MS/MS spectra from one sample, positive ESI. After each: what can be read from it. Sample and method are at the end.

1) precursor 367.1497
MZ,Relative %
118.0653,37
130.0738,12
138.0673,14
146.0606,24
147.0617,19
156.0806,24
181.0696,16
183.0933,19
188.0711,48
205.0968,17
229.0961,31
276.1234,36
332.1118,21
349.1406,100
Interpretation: Composition C17H23N2O7+; not identified further. This scan alone may not settle the call. tR 1.9 min.

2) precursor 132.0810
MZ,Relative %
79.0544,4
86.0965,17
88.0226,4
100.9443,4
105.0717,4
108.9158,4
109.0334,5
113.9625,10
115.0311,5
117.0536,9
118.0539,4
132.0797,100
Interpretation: Composition C9H10N+; not identified further. This scan alone may not settle the call. tR 1.9 min.

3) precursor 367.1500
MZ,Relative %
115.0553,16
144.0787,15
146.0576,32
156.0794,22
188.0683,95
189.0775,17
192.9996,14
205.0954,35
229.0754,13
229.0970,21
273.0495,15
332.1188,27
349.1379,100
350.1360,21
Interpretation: Tentatively 1-beta-D-Glucopyranosyl-L-tryptophan, NC(Cc1cn(C2OC(CO)C(O)C(O)C2O)c2ccccc12)C(=O)O or a related isomer (C17H22N2O7, [M+H]+). This scan alone may not settle the call. Estimated probability 0.54. tR 1.9 min.
Candidates for C17H22N2O7 [M+H]+, with the chance of each: 1-beta-D-Glucopyranosyl-L-tryptophan, NC(Cc1cn(C2OC(CO)C(O)C(O)C2O)c2ccccc12)C(=O)O: 40%; O=C(O)C(Cc1c[nH]c2ccccc12)NCC(=O)C(O)C(O)C(O)CO: 5%; N-(1-Deoxy-1-fructosyl)tryptophan, O=C(O)C(Cc1c[nH]c2ccccc12)NCC1(O)OC(CO)C(O)C1O: 5%; something else: 50%
Peaks: 349.1379: C17H21N2O6+ (loss of H2O); 229.0970: C13H13N2O2+; 189.0775: C11H11NO2+•; 156.0794: C11H10N+

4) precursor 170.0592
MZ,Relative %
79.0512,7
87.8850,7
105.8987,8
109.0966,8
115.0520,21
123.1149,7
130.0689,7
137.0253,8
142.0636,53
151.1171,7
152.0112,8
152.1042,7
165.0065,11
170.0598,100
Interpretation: Composition C11H8NO+; not identified further. This scan alone may not settle the call. tR 2.0 min.

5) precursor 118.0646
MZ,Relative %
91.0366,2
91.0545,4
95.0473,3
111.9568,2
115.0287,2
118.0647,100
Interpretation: Composition C8H8N+; not identified further. This scan alone may not settle the call. tR 2.0 min.

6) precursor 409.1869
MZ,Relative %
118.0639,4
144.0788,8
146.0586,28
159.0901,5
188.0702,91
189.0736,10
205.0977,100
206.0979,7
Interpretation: Composition C22H25N4O4+; not identified further. This scan alone may not settle the call. Estimated probability 0.95. tR 2.0 min.
Peaks: 188.0702: C11H10NO2+

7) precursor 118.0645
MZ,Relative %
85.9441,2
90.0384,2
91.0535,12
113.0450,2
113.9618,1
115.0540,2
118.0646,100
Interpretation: Composition C8H8N+; not identified further. This scan alone may not settle the call. Estimated probability 0.98. tR 2.0 min.
Peaks: 118.0646: C8H8N+ (precursor); 91.0535: C7H7+ (loss of HCN)

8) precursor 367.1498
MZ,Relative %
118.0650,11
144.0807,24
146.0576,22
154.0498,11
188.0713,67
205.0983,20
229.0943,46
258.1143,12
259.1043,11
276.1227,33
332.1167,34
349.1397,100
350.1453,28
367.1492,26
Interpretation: Likely 1-beta-D-Glucopyranosyl-L-tryptophan, NC(Cc1cn(C2OC(CO)C(O)C(O)C2O)c2ccccc12)C(=O)O or a close isomer (C17H22N2O7, [M+H]+). Estimated probability 0.72. tR 2.0 min.
Candidates for C17H22N2O7 [M+H]+, with the chance of each: 1-beta-D-Glucopyranosyl-L-tryptophan, NC(Cc1cn(C2OC(CO)C(O)C(O)C2O)c2ccccc12)C(=O)O: 18%; Tryptophan 2-C-mannoside, NC(Cc1c(C2OC(CO)C(O)C(O)C2O)[nH]c2ccccc12)C(=O)O: 11%; something else: 71%
Peaks: 367.1492: C17H23N2O7+ (precursor); 349.1397: C17H21N2O6+ (loss of H2O); 276.1227: C15H18NO4+ (loss of C2H5NO3); 259.1043: C11H17NO6+•; 229.0943: C10H15NO5+•; 154.0498: C7H8NO3+; 144.0807: C10H10N+; 118.0650: C8H8N+

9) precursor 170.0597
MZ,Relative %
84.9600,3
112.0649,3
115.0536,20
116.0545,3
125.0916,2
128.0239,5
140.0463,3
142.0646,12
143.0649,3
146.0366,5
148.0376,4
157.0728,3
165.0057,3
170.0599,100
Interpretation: Composition C11H8NO+; not identified further. Possibly formed in the source. tR 2.0 min.

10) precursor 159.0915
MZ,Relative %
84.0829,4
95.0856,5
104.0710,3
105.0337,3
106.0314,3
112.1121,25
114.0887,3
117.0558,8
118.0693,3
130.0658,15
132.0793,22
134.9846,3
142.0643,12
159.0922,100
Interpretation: Composition C10H11N2+; not identified further. This scan alone may not settle the call. tR 2.0 min.

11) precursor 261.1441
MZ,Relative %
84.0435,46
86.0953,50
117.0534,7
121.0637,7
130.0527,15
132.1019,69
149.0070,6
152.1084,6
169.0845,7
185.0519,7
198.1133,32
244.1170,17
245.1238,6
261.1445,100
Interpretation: Tentatively gamma-Glutamylleucine, CC(C)CC(NC(=O)CCC(N)C(=O)O)C(=O)O or a related isomer (C11H20N2O5, [M+H]+). Class: Carboxylic acids and derivatives. This scan alone may not settle the call. Estimated probability 0.54. tR 2.0 min.
Candidates for C11H20N2O5 [M+H]+, with the chance of each: gamma-Glutamylleucine, CC(C)CC(NC(=O)CCC(N)C(=O)O)C(=O)O: 40%; gamma-Glu-Ile, CCC(C)C(NC(=O)CCC(N)C(=O)O)C(=O)O: 18%; 2-[[(4S)-4-amino-4-carboxybutanoyl]amino]hexanoic acid, CCCCC(NC(=O)CCC(N)C(=O)O)C(=O)O: 4%; something else: 38%
Peaks: 261.1445: C11H21N2O5+ (precursor); 244.1170: C11H18NO5+ (loss of NH3); 169.0845: C9H13O3+ (loss of C2H8N2O2); 132.1019: C6H14NO2+; 130.0527: C8H6N2+•; 121.0637: C8H9O+; 117.0534: C5H9O3+; 86.0953: C5H12N+; 84.0435: C4H6NO+

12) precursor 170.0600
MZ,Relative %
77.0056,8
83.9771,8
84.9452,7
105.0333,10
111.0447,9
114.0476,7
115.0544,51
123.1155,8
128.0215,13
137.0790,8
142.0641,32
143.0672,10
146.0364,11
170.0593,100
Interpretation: Composition C11H8NO+; not identified further. Possibly formed in the source. tR 2.0 min.

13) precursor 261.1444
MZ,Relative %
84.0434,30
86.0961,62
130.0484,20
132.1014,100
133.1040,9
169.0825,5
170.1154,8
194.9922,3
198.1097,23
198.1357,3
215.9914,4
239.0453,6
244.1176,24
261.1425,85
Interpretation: Tentatively gamma-Glutamylleucine, CC(C)CC(NC(=O)CCC(N)C(=O)O)C(=O)O or a related isomer (C11H20N2O5, [M+H]+). Class: Carboxylic acids and derivatives. This scan alone may not settle the call. Estimated probability 0.54. tR 2.1 min.
Candidates for C11H20N2O5 [M+H]+, with the chance of each: gamma-Glutamylleucine, CC(C)CC(NC(=O)CCC(N)C(=O)O)C(=O)O: 38%; gamma-Glu-Ile, CCC(C)C(NC(=O)CCC(N)C(=O)O)C(=O)O: 22%; Glu-Leu, CC(C)CC(NC(=O)C(N)CCC(=O)O)C(=O)O: 4%; 2-[[(4S)-4-amino-4-carboxybutanoyl]amino]hexanoic acid, CCCCC(NC(=O)CCC(N)C(=O)O)C(=O)O: 4%; something else: 32%
Peaks: 261.1425: C11H21N2O5+ (precursor); 244.1176: C11H18NO5+ (loss of NH3); 132.1014: C6H14NO2+; 86.0961: C5H12N+; 84.0434: C4H6NO+

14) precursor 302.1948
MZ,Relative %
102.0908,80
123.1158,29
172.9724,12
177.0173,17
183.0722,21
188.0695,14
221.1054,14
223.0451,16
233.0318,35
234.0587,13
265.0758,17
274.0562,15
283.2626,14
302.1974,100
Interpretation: Small ions: 123.1158 C9H15+, 102.0908 C5H12NO+. Formula: undetermined. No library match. tR 2.1 min.

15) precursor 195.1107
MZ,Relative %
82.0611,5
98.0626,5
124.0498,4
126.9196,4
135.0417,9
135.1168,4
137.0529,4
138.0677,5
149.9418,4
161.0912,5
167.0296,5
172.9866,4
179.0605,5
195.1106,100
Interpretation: Small ions: 124.0498 C5H6N3O+. Formula: undetermined. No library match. tR 2.1 min.

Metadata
Species: Homo sapiens
MS platform: maXis 4G
Study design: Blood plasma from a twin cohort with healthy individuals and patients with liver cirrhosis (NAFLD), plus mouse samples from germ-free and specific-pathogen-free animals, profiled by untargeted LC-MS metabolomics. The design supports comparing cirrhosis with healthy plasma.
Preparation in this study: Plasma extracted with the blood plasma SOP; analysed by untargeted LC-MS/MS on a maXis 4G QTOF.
Material: blood plasma
Clinical group: healthy
Study: Nobel twin study blood plasma
